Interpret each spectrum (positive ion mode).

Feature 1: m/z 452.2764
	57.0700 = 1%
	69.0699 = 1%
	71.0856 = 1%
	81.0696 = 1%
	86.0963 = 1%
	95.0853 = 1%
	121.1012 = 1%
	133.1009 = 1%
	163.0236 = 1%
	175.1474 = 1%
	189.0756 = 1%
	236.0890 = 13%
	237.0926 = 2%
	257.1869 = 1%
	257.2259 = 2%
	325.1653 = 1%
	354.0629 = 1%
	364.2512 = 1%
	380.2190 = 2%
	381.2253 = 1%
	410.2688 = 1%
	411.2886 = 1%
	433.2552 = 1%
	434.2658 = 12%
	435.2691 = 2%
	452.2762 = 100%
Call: [M+Na]+ of C26H39NO4; probably Antibiotic PF 1052, CCC(C)C1C(=O)C(=C(O)C2C3C(C)CC(C)CC3C=CC2C2(C)OC2C)C(=O)N1C or a near isomer. Likely class: Pyrrolidines. Eluted at 459 s.
Structure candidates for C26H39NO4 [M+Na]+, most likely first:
  0.33 Antibiotic PF 1052, CCC(C)C1C(=O)C(=C(O)C2C3C(C)CC(C)CC3C=CC2C2(C)OC2C)C(=O)N1C
  0.04 C=C(C(C)O)C1C=CC2CC(C)CC(C)C2C1C(O)=C1C(=O)C(C(C)CC)N(C)C1=O
  0.04 Trichobotrysin A, CCC(C)C1C(=O)C(=C(O)C2C3C(C)CCCC3C=C(C)C2C2(C)OC2C)C(=O)N1C
  0.59 other
Peak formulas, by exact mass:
  69.0699 C5H9+
  71.0856 C5H11+
  81.0696 C6H9+
  86.0963 C5H12N+
  95.0853 C7H11+
  175.1474 C13H19+
  236.0890 C10H15NNaO4+
  257.1869 C16H26NaO+
  257.2259 C19H29+
  380.2190 C22H31NNaO3+ loss of C4H8O
  410.2688 C26H36NO3+ loss of H3NaO
  434.2658 C26H37NNaO3+ loss of H2O
  452.2762 C26H39NNaO4+ (precursor)

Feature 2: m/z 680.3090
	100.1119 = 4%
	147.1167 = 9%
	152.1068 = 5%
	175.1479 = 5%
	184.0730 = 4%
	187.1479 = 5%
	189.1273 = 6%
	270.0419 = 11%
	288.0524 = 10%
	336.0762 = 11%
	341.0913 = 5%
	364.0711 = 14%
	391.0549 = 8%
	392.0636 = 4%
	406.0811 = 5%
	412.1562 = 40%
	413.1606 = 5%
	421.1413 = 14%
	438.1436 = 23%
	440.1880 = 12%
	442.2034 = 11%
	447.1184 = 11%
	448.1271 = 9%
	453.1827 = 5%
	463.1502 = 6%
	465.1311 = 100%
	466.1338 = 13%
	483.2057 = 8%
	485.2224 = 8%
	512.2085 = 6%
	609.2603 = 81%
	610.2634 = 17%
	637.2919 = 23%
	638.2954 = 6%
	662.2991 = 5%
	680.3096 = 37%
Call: Small ions: 152.1068 C9H14NO+, 147.1167 C11H15+. Eluted at 460 s.

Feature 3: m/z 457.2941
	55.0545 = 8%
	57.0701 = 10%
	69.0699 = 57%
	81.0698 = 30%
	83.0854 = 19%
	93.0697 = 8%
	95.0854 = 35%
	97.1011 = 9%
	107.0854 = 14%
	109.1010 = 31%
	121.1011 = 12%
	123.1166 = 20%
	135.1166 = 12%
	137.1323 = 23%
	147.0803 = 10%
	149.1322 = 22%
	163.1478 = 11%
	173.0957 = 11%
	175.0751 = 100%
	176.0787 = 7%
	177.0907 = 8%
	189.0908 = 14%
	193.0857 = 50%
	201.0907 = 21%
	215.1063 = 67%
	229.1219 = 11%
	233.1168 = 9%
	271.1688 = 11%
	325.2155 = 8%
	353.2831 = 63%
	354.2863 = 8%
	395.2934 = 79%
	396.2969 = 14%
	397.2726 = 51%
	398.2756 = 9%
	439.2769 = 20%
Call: Ion formula probably C28H41O5+. Eluted at 460 s.
Structure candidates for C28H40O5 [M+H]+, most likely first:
  0.06 CC(C)C(C)C=CC(C)C1CCC(C2=CC3OC34CC(=O)CCC4(C)C2=O)C1(C)CC(=O)O (in silico)
  0.04 CC(C)C(C)C=CC(C)C1CCC2(C3=CC(=O)C4CC(O)CCC4(C)C3=O)OC(=O)CC12C
  0.90 other
Peak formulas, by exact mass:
  55.0545 C4H7+
  57.0701 C4H9+
  69.0699 C5H9+
  81.0698 C6H9+
  83.0854 C6H11+
  93.0697 C7H9+
  95.0854 C7H11+
  97.1011 C7H13+
  107.0854 C8H11+
  109.1010 C8H13+
  123.1166 C9H15+
  135.1166 C10H15+
  137.1323 C10H17+
  147.0803 C10H11O+
  149.1322 C11H17+
  163.1478 C12H19+
  173.0957 C12H13O+
  175.0751 C11H11O2+
  177.0907 C11H13O2+
  189.0908 C12H13O2+
  193.0857 C11H13O3+
  201.0907 C13H13O2+
  215.1063 C14H15O2+
  229.1219 C15H17O2+
  233.1168 C14H17O3+
  271.1688 C18H23O2+
  325.2155 C22H29O2+
  353.2831 C25H37O+
  395.2934 C27H39O2+ loss of CH2O3
  397.2726 C26H37O3+ loss of C2H4O2

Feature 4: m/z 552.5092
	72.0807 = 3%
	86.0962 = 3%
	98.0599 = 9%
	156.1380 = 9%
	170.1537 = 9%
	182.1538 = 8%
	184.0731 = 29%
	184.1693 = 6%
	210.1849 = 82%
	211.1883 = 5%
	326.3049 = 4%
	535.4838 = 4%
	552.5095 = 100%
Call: Small ions: 170.1537 C10H20NO+, 156.1380 C9H18NO+, 98.0599 C5H8NO+. Eluted at 461 s.

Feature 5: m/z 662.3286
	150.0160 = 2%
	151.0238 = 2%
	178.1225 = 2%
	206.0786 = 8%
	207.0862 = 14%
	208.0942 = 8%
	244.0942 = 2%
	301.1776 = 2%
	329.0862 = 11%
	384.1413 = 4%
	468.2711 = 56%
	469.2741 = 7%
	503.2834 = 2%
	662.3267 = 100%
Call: Ion formula probably C36H49NNaO9+. Another ion of the same compound would help confirm this. Eluted at 462 s.
Peak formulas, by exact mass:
  150.0160 C5H5NNaO3+
  206.0786 C9H13NNaO3+
  207.0862 C8H15O6+
  208.0942 C9H15NNaO3+
  329.0862 C14H17O9+
  384.1413 C19H23NNaO6+
  468.2711 C26H39NNaO5+
  662.3267 C36H49NNaO9+ (precursor)

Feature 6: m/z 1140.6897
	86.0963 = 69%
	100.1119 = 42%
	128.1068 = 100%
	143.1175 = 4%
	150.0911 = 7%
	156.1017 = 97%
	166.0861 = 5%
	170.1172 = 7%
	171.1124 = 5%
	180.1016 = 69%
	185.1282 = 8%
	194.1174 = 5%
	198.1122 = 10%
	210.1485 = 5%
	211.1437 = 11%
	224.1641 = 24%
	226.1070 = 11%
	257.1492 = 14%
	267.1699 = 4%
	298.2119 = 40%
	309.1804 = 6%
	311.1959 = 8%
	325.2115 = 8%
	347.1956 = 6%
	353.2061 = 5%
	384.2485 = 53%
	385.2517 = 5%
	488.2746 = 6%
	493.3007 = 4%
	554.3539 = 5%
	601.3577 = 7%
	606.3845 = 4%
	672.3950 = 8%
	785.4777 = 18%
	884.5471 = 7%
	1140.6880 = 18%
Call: Tentatively Clavariopsin D, CCC(C)C1C(O)=NCC(=O)N(C)C(C(C)C)C(O)=NC(Cc2ccc(OC)cc2)C(=O)OC(C(C)C)C(=O)N2CCCCC2C(=O)N(C)C(C(C)C)C(O)=NC(C(C)C)C(=O)N(C)C(CC(=O)O)C(=O)N(C)C(C(C)C)C(=O)N1C or a related isomer (C58H93N9O14, [M+H]+). Eluted at 462 s.
Peak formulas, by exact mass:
  86.0963 C5H12N+
  100.1119 C6H14N+
  128.1068 C7H14NO+
  150.0911 C9H12NO+
  156.1017 C8H14NO2+
  166.0861 C9H12NO2+
  170.1172 C9H16NO2+
  171.1124 C8H15N2O2+
  180.1016 C10H14NO2+
  185.1282 C9H17N2O2+
  194.1174 C11H16NO2+
  198.1122 C10H16NO3+
  210.1485 C12H20NO2+
  211.1437 C11H19N2O2+
  224.1641 C13H22NO2+
  226.1070 C11H16NO4+
  257.1492 C12H21N2O4+
  267.1699 C14H23N2O3+
  298.2119 C15H28N3O3+
  309.1804 C16H25N2O4+
  311.1959 C16H27N2O4+
  325.2115 C17H29N2O4+
  347.1956 C19H27N2O4+
  353.2061 C18H29N2O5+
  384.2485 C19H34N3O5+
  1140.6880 C58H94N9O14+ (precursor)

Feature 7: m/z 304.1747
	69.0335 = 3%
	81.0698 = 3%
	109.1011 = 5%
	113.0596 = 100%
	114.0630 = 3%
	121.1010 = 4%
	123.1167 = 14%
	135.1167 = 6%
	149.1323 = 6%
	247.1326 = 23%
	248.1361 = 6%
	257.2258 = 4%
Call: [M+NH4]+ of C14H22O6, probably C=C(C)C(=O)OCCOCCOCCOC(=O)C(=C)C. Eluted at 462 s.
Structure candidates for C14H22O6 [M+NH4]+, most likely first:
  0.71 C=C(C)C(=O)OCCOCCOCCOC(=O)C(=C)C
  0.29 other
Peak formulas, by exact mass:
  109.1011 C8H13+
  113.0596 C6H9O2+ (*CCOC(=O)C(=C)C)
  123.1167 C9H15+
  135.1167 C10H15+
  149.1323 C11H17+

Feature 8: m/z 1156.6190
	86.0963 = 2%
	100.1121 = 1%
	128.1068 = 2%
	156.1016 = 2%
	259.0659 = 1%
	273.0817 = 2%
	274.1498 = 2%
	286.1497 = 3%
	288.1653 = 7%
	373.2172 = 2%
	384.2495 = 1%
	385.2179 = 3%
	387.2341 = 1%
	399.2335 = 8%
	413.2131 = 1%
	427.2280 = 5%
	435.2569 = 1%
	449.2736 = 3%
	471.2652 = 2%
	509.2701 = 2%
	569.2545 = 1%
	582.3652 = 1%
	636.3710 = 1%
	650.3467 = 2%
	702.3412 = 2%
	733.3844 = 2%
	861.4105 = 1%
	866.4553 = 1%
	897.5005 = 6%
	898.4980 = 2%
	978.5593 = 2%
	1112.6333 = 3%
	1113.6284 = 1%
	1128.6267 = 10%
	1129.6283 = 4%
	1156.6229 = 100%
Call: Neutral losses: CO to 1128.6267. Small ions: 156.1016 C8H14NO2+, 128.1068 C7H14NO+, 100.1121 C6H14N+, 86.0963 C5H12N+. Commonly read as 86.0963 (leucine or isoleucine immonium), though other structures fit. Eluted at 463 s.

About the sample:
Organism or sample type: Alternaria
Instrument: Q Exactive
Preparation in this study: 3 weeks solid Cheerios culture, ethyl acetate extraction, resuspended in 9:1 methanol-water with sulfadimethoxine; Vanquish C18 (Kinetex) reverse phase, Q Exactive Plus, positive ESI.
Time: 3 weeks
Material: fungal culture extract
Extract: ethyl acetate
Method: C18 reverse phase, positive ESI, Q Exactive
Dataset: Chemical and Genetic Fungal Diversity
Keywords: LCMS, ALTERNARIA
